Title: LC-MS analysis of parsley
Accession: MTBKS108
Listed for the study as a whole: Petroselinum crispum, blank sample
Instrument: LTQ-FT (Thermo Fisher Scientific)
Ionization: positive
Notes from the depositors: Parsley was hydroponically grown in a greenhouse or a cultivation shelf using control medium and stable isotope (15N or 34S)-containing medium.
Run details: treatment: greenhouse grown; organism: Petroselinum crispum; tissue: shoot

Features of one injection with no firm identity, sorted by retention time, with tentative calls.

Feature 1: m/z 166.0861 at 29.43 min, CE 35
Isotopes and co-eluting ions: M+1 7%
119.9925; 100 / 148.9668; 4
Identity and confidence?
Ion formula probably C9H12NO2+. This scan alone may not settle the call. Some main peaks are unassigned, so the spectrum may be mixed.

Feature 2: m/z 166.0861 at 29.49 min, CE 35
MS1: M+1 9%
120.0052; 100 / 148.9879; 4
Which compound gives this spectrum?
Ion formula probably C9H12NO2+. This scan alone may not settle the call. Some main peaks are unassigned, so the spectrum may be mixed.

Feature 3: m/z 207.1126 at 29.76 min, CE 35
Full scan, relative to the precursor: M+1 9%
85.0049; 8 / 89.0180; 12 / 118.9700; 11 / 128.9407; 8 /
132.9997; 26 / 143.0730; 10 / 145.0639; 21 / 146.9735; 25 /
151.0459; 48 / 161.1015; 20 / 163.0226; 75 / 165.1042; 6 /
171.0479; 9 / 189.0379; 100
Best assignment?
Ion formula probably C11H15N2O2+. This ion alone may not settle the call. Some main peaks are unassigned, so the spectrum may be mixed.

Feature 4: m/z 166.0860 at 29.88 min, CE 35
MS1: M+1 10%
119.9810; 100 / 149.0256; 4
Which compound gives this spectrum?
Ion formula probably C9H12NO2+. This scan alone may not settle the call. Some main peaks are unassigned, so the spectrum may be mixed.

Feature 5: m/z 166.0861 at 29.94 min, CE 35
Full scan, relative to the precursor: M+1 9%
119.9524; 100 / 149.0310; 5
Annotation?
Ion formula probably C9H12NO2+. Some main peaks are unassigned, so the spectrum may be mixed.

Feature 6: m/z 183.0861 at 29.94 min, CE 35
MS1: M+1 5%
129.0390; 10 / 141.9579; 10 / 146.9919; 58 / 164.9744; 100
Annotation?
Ion formula probably C6H15O6+. Some main peaks are unassigned, so the spectrum may be mixed.

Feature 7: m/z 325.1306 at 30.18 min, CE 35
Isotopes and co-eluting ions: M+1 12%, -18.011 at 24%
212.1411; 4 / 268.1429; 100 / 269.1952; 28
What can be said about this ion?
Candidate ion formulas, none certain: C15H22N2O4P+ (score 0.50, explains 61%).

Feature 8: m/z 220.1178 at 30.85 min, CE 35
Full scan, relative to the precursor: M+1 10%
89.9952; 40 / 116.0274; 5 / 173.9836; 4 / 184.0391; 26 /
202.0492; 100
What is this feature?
Ion formula probably C9H18NO5+. Some main peaks are unassigned, so the spectrum may be mixed.

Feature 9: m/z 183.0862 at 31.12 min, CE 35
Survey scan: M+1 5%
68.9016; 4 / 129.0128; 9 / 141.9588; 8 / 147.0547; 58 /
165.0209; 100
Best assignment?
Ion formula probably C6H15O6+. Some main peaks are unassigned, so the spectrum may be mixed.

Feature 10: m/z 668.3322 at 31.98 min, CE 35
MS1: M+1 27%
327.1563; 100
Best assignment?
Candidate ion formulas, none certain: C37H48F2N3O4S+ (score 0.24, explains 82%).

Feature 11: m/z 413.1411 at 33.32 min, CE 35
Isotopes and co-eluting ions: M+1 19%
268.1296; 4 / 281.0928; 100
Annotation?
Ion formula probably C15H21N6O8+. This scan alone may not settle the call.

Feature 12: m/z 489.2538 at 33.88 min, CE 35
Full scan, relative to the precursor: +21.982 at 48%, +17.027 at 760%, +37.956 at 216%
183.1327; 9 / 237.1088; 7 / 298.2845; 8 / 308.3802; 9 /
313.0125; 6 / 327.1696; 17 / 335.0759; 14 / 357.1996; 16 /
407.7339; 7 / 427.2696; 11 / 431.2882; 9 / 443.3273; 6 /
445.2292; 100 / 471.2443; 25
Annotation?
Neutral losses: H2O to 471.2443. Candidate ion formulas, none certain: C21H37N4O9+ (score 0.08, explains 52%).

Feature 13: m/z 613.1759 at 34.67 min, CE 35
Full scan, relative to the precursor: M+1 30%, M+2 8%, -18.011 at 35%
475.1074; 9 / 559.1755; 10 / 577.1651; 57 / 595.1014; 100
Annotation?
Ion formula probably C27H33O16+. Some main peaks are unassigned, so the spectrum may be mixed.

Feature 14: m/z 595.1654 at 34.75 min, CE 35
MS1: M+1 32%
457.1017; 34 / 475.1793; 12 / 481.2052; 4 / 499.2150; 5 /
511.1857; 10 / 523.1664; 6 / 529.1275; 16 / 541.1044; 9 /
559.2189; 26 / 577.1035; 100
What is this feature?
Ion formula probably C27H31O15+. This scan alone may not settle the call. Some main peaks are unassigned, so the spectrum may be mixed.

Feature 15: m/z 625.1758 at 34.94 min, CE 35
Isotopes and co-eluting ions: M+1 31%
286.2007; 6 / 301.1122; 100 [C10H21O10+]
Which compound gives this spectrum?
Ion formula probably C28H33O16+.
